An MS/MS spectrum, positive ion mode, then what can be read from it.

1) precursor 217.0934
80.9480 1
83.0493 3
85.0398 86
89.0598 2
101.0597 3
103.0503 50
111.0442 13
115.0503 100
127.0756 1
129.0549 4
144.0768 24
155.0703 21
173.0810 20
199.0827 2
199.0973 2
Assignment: C7H13N4O4+; most likely C7H12N4O4 as [M+H]+. No structure assigned. Estimated probability 0.72. Retention 1.0 min.
Fragment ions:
85.0398 C3H5N2O+
103.0503 C3H7N2O2+
115.0503 C4H7N2O2+
144.0768 C5H10N3O2+ (C2H3NO2 lost)

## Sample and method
Source given for the study: environmental samples
MS platform: Q Exactive
Material: reef water dissolved organic matter
Setting: coral reef
Study: Moorea2021 Diel PearlJam Recharge
Accession: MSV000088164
